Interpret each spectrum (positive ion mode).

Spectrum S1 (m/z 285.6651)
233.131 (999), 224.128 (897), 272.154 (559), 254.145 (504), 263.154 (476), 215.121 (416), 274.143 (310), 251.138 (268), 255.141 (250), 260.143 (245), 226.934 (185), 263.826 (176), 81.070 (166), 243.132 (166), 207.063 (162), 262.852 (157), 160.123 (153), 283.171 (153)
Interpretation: Fragments with one fitting formula: 81.070 C6H9+. No confident formula. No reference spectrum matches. Eluted at 3.0 min.

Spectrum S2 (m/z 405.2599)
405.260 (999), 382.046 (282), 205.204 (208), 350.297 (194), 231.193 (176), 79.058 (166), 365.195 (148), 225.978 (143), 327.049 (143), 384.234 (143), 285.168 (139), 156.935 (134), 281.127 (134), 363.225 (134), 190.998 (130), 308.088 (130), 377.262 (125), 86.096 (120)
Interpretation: Fragments with one fitting formula: 86.096 C5H12N+. No confident formula. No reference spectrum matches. Eluted at 6.3 min.

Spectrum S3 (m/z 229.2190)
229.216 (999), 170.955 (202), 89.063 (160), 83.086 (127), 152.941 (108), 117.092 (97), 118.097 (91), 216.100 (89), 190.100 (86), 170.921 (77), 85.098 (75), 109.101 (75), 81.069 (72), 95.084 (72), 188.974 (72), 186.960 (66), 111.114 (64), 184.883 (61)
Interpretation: Fragments with one fitting formula: 117.092 C6H13O2+. No confident formula. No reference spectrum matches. Eluted at 6.4 min.

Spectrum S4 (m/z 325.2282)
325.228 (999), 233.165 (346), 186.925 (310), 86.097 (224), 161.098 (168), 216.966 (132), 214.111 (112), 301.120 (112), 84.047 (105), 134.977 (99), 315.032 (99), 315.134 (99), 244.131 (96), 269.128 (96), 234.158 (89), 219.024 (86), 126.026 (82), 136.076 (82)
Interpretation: The ion is C21H29N2O+. Eluted at 2.6 min.

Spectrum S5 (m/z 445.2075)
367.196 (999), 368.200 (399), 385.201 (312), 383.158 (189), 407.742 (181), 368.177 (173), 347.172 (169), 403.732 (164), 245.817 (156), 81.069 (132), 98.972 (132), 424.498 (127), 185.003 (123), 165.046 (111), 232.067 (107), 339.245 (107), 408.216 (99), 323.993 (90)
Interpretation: Fragments with one fitting formula: 81.069 C6H9+. No confident formula. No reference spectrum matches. Eluted at 6.9 min.

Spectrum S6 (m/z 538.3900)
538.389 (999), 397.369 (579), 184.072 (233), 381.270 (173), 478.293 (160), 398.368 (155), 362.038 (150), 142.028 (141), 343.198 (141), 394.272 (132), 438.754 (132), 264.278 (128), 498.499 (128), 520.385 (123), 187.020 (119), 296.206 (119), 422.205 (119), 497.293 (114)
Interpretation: Ion formula probably C27H57NO7P+. A better scan would help confirm this. Eluted at 7.7 min.

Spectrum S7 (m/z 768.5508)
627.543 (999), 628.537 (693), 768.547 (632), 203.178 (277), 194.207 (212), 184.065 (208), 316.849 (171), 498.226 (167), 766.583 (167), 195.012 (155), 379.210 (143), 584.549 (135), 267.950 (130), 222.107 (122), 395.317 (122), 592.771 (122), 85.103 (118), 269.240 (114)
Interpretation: Ion formula probably C43H79NO8P+. Class: Glycerophospholipids. Estimated probability 0.75. Eluted at 6.0 min.
Fragment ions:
- 203.178 C15H23+
- 627.543 C38H76O4P+
- 628.537 C37H75NO4P+
- 768.547 precursor

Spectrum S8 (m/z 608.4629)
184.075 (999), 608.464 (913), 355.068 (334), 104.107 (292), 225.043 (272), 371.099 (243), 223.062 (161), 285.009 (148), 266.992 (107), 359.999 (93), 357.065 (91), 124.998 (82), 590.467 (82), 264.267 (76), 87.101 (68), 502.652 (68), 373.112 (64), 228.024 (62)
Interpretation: C32H67NO7P+; most likely C32H66NO7P as [M+H]+. No structure assigned. Class: Glycerophospholipids. Estimated probability 0.86. Eluted at 9.2 min.
Fragment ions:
- 104.107 C5H14NO+
- 124.998 C2H6O4P+
- 184.075 C12H10NO+
- 264.267 C18H34N+
- 608.464 precursor

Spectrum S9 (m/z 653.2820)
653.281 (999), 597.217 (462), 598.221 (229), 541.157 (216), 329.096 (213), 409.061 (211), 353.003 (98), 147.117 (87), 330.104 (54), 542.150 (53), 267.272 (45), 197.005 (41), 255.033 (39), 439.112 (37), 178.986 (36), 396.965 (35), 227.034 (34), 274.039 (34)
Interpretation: Neutral losses: C4H8 to 597.217. Fragments with one fitting formula: 147.117 C11H15+. No confident formula. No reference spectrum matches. Eluted at 9.0 min.

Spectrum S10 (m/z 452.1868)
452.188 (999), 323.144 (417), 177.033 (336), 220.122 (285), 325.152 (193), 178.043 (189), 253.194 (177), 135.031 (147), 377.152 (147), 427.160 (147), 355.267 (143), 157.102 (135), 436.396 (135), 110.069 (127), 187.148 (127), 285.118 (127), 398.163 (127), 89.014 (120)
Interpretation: Neutral losses: C2H5NO2 to 377.152, C5H7NO3 to 323.144. Fragments with one fitting formula: 157.102 C12H13+. No confident formula. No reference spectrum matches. Eluted at 2.8 min.

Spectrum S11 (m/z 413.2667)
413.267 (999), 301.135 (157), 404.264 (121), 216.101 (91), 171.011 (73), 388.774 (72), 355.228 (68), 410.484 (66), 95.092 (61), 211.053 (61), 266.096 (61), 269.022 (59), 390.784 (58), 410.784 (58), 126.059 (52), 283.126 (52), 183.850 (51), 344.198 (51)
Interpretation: Ion formula probably C24H38NaO4+. Eluted at 9.5 min.

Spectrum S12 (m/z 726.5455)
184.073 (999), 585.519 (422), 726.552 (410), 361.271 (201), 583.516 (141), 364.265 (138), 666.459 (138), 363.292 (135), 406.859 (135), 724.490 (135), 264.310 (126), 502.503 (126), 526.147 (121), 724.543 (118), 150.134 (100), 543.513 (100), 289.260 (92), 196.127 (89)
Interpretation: Ion formula probably C41H77NO7P+. Class: Glycerophospholipids. Estimated probability 0.58. Eluted at 7.4 min.
Fragment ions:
- 184.073 C5H15NO4P+
- 361.271 C23H37O3+
- 363.292 C26H37N+•
- 364.265 C25H34NO+
- 543.513 C37H67O2+
- 666.459 C38H67O7P+•

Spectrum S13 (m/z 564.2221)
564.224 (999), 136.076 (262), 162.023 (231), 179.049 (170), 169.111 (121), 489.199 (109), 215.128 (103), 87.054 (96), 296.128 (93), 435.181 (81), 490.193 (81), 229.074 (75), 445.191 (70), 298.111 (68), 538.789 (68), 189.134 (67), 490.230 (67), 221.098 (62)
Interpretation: Neutral losses: C5H7NO3 to 435.181. Fragments with one fitting formula: 136.076 C8H10NO+, 87.054 C3H7N2O+. No confident formula. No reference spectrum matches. Eluted at 2.4 min.

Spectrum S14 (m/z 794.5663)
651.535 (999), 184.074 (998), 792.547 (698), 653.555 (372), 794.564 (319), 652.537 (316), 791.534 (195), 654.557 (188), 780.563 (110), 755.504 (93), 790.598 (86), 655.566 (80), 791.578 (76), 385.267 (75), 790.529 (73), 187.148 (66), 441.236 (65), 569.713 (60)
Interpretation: Ion formula probably C45H81NO8P+. Class: Glycerophospholipids. Estimated probability 0.83. Eluted at 8.6 min.
Fragment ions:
- 184.074 C5H15NO4P+
- 187.148 C14H19+
- 441.236 C23H38O6P+
- 654.557 C39H77NO4P+
- 655.566 C43H75O4+
- 794.564 precursor

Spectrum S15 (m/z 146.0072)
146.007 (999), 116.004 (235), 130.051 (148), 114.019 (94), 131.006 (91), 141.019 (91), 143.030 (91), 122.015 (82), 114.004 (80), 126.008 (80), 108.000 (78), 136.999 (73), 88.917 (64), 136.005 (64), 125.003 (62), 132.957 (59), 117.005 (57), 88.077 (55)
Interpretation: Fragments with one fitting formula: 114.019 C4H4NO3+. No confident formula. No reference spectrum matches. Eluted at 2.4 min.

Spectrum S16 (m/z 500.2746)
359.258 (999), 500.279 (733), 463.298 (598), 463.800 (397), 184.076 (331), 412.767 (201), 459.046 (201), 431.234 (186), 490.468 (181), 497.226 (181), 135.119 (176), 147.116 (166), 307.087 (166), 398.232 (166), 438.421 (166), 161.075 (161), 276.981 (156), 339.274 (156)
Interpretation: Ion formula probably C25H43NO7P+. A better scan would help confirm this. Some main peaks are unassigned, so the spectrum may be mixed. Eluted at 3.8 min.

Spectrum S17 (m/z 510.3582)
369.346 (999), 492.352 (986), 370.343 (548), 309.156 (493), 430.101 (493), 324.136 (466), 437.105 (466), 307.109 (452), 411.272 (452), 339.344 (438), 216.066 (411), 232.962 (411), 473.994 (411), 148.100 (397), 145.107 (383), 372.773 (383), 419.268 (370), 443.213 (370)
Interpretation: Ion formula probably C25H53NO7P+. A better scan would help confirm this. Eluted at 6.4 min.

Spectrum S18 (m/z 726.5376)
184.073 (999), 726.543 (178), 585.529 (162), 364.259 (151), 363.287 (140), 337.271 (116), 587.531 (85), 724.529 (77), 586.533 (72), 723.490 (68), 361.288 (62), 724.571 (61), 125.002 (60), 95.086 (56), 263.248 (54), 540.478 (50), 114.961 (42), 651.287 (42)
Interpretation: Ion formula probably C41H77NO7P+. Eluted at 9.3 min.
Fragment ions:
- 95.086 C7H11+
- 184.073 C5H15NO4P+
- 337.271 C21H37O3+
- 363.287 C23H39O3+
- 364.259 C18H39NO4P+
- 540.478 C36H62NO2+
- 726.543 precursor

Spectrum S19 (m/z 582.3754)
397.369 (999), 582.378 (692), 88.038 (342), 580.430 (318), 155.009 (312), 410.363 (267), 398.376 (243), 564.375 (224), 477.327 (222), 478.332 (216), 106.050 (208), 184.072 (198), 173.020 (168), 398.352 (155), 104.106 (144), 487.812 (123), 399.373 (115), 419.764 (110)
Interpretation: A weak lead: LPS 22:0, C28H56NO9P, [M+H]+. Estimated probability 0.60. Eluted at 8.3 min.
Fragment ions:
- 88.038 C3H6NO2+
- 104.106 C5H14NO+
- 106.050 C3H8NO3+
- 155.009 C3H8O5P+
- 173.020 C3H10O6P+
- 184.072 C5H15NO4P+
- 397.369 C25H49O3+
- 410.363 C25H48NO3+
- 478.332 C24H49NO6P+
- 582.378 precursor

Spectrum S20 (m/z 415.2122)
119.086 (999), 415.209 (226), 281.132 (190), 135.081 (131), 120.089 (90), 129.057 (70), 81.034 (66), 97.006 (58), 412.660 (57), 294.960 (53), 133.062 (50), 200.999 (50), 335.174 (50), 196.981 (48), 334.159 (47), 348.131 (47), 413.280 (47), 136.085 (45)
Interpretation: C24H31O6+; most likely C24H30O6 as [M+H]+. No structure assigned. Estimated probability 0.82. Eluted at 4.2 min.
Fragment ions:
- 81.034 C5H5O+
- 119.086 C9H11+
- 135.081 C9H11O+
- 281.132 C22H17+
- 415.209 precursor

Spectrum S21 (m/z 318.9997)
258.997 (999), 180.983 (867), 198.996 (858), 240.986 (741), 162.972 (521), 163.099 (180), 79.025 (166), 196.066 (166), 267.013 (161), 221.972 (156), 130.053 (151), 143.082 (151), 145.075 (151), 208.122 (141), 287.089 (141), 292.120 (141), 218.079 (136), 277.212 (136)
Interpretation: No confident formula. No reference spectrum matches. Eluted at 2.2 min.

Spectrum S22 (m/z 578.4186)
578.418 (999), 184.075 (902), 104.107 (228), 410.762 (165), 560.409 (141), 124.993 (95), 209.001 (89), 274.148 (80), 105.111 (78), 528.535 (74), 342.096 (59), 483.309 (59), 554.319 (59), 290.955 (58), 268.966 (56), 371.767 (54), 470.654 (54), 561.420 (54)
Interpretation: Likely the lipid LPC 22:1 (C30H60NO7P, [M+H]+). Estimated probability 0.75. Eluted at 6.7 min.
Fragment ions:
- 104.107 C5H14NO+
- 184.075 C12H10NO+
- 560.409 C30H59NO6P+ (H2O lost)
- 578.418 precursor

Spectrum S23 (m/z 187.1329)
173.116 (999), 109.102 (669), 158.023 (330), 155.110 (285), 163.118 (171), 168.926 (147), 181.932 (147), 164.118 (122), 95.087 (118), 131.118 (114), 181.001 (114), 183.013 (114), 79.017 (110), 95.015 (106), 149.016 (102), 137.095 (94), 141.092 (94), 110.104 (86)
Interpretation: C10H19O3+; most likely C10H18O3 as [M+H]+. No structure assigned. Eluted at 3.0 min.

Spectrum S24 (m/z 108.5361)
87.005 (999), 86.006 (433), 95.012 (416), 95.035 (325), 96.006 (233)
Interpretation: No confident formula. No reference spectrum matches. Eluted at 6.1 min.

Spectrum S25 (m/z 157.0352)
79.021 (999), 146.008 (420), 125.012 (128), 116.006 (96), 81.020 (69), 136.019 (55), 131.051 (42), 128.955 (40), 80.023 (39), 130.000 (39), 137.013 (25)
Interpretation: Ion formula probably C4H13O2S2+. Estimated probability 0.89. Eluted at 6.0 min.
Fragment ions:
- 79.021 C2H7OS+ (C2H6OS lost)

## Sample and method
Species: Mus musculus
Mass spectrometer: maXis
Study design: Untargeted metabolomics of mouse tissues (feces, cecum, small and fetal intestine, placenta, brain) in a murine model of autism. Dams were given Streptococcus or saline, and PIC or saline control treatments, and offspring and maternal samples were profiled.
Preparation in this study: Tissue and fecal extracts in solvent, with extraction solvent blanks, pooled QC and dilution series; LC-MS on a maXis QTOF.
Study: CalTech murine model autism study
